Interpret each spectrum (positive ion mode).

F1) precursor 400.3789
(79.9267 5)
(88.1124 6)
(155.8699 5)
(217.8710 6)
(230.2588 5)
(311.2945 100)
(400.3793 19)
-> Best ion formula, uncertain: C24H50NO3+. A better scan would help confirm this. tR 110 s. Collision energy 30.

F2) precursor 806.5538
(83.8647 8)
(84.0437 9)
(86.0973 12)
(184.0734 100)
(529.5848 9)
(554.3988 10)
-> Best ion formula, uncertain: C42H81NO11P+. Confidence 0.67. tR 109 s. Collision energy 30.
Assigned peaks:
- 554.3988 C31H57NO5P+
- 184.0734 C5H15NO4P+
- 86.0973 C5H12N+

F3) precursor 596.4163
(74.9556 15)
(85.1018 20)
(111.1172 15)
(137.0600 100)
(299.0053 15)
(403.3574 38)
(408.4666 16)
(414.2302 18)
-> Best ion formula, uncertain: C33H58NO8+. Confidence 0.71. tR 111 s. Collision energy 30.
Assigned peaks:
- 137.0600 C8H9O2+
- 111.1172 C8H15+
- 85.1018 C6H13+

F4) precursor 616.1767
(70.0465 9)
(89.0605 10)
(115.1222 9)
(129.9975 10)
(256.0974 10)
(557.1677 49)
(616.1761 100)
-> Ranked ion formulas (unconfirmed): C35H29F3NO4S+ 0.22; C19H40NO17P2+ 0.09. tR 114 s. Collision energy 30.

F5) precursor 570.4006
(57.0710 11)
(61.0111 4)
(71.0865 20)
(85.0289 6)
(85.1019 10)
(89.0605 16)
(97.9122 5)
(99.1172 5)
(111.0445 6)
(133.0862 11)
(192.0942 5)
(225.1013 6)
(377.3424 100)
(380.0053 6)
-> Ranked ion formulas (unconfirmed): C31H56NO8+ 0.66. Under C31H56NO8+: main product ions: 377.3424 C25H45O2+, 111.0445 C6H7O2+, 99.1172 C7H15+, 85.1019 C6H13+, 85.0289 C4H5O2+, 71.0865 C5H11+, 57.0710 C4H9+. tR 116 s. Collision energy 30.

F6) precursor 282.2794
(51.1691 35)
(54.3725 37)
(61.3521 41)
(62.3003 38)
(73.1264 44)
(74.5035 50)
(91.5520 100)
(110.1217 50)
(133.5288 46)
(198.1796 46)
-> Best ion formula, uncertain: C18H36NO+. A better scan would help confirm this. Some main peaks are unassigned, so the spectrum may be mixed. tR 115 s. Collision energy 30.

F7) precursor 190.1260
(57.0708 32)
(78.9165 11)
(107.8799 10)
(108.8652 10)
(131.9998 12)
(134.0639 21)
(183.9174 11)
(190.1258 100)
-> Ion formula C9H20NOS+; adduct and structure open. tR 114 s. Collision energy 30.

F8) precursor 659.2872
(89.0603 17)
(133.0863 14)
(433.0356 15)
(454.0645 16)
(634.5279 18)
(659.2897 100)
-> Best ion formula, uncertain: C33H50NaO8P2+. This ion alone may not settle the call. tR 112 s. Collision energy 30.

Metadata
Organism or sample type: Homo sapiens
Acquired on: Thermo Q Exactive Orbitrap
Clinical group: healthy control
Extract: methanol
Method: reversed-phase C18, positive mode
Material: whole blood
Sample: chromatography: Reversed phase; Phenomenex Kinetex C18 (30 x 2.1mm,1.7um); disease state: Healthy control
Study: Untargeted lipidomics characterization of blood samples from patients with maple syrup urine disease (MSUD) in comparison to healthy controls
